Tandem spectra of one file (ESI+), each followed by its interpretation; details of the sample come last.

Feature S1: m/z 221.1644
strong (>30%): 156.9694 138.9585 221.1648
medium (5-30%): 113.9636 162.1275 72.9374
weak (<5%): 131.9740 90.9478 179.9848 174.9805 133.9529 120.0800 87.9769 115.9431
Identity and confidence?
Likely inorganic or metal-containing ion. (p = 0.80). Eluted at 494 s.

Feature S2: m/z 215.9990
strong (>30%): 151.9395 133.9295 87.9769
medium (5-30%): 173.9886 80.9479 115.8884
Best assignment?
Likely inorganic or metal-containing ion. (p = 0.80). Eluted at 497 s.

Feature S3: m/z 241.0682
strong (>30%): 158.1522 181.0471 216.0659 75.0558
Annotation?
Tentative composition C9H14NaO6+. Eluted at 508 s.

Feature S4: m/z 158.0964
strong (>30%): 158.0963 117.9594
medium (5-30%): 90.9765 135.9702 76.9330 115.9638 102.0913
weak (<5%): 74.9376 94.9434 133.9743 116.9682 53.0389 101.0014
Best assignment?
Likely inorganic or metal-containing ion. (p = 0.80). Eluted at 493 s.

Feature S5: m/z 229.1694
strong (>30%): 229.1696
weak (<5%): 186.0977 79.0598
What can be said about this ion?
Tentative composition C15H21N2+. This scan alone may not settle the call. Eluted at 504 s.

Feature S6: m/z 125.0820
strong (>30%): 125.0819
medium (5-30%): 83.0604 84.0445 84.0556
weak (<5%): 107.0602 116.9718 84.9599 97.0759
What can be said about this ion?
Tentative composition C5H9N4+. Eluted at 505 s.

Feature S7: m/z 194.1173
strong (>30%): 194.1169 [precursor] 135.0439 [C8H7O2+ (C3H9N lost)]
medium (5-30%): 148.9769 111.9682 58.0655 [C3H8N+ (C8H8O2 lost)] 112.9667 130.9660 129.9790 111.9843 71.9519
weak (<5%): 130.9767 71.9404 107.0491 70.9421 136.0474 70.9579 72.9374 175.1472 88.9683
What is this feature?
Likely formula C11H16NO2 ([M]+, ion C11H16NO2+). (p = 0.75). Eluted at 499 s.
Ranked candidates for C11H16NO2 [M]+: (4-carboxyphenyl)methyl-trimethylazanium, C[N+](C)(C)Cc1ccc(C(=O)O)cc1 (53%); other (47%)

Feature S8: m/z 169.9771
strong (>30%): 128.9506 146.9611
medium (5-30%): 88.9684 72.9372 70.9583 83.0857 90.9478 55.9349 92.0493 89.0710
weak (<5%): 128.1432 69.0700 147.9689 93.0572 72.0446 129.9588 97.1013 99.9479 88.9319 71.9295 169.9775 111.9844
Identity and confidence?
Likely inorganic or metal-containing ion. (p = 0.80). Eluted at 512 s.

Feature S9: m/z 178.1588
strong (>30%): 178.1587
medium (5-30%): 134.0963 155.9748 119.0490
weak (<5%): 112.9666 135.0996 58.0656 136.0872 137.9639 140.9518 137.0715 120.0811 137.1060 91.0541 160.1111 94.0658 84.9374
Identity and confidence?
Tentative composition C12H20N+. Eluted at 495 s.

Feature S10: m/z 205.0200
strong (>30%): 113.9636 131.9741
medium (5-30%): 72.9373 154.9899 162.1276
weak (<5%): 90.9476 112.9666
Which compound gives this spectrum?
Likely inorganic or metal-containing ion. (p = 0.80). Eluted at 506 s.

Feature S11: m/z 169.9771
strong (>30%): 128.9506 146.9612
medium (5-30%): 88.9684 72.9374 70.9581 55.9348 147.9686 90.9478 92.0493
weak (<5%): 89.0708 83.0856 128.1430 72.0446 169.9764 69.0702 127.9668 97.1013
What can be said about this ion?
Likely inorganic or metal-containing ion. (p = 0.80). Eluted at 492 s.

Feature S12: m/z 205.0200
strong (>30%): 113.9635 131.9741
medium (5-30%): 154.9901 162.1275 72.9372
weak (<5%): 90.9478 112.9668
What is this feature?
Likely inorganic or metal-containing ion. (p = 0.80). Eluted at 495 s.

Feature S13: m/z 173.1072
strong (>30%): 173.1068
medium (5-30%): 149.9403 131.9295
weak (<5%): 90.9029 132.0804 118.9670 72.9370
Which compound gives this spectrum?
Likely inorganic or metal-containing ion. (p = 0.80). Eluted at 509 s.

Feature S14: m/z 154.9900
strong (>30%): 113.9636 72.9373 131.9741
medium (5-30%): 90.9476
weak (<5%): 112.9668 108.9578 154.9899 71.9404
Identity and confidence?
Likely inorganic or metal-containing ion. (p = 0.80). Eluted at 503 s.

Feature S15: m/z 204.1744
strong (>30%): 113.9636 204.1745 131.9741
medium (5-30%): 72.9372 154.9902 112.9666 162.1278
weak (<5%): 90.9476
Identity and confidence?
Tentative composition C14H22N+. This spectrum alone may not be enough to confirm it. Some main peaks are unassigned, so the spectrum may be mixed. Eluted at 513 s.

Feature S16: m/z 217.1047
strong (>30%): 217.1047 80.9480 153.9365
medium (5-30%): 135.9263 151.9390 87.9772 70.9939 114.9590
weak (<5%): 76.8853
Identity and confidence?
Likely inorganic or metal-containing ion. (p = 0.80). Eluted at 500 s.

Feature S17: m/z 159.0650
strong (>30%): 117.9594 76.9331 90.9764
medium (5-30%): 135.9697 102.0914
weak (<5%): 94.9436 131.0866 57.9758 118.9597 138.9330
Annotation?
Likely inorganic or metal-containing ion. This scan alone may not settle the call. (p = 0.78). Eluted at 501 s.

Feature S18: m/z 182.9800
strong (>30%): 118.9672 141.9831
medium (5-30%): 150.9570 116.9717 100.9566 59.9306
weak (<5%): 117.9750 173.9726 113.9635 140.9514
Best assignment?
Likely inorganic or metal-containing ion. (p = 0.80). Eluted at 499 s.

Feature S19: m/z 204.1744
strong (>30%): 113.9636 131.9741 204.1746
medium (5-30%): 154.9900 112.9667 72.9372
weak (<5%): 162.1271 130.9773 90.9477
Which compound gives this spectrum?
Tentative composition C14H22N+. This spectrum alone may not be enough to confirm it. Some main peaks are unassigned, so the spectrum may be mixed. Eluted at 492 s.

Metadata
Sample origin: Rattus norvegicus
Acquired on: Q Exactive
Extract: 50% MeOH
Material: cecum
Setting: site MI
Method: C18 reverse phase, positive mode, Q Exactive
Study: CMI - SEED - Cecum Metabolomics
Accession: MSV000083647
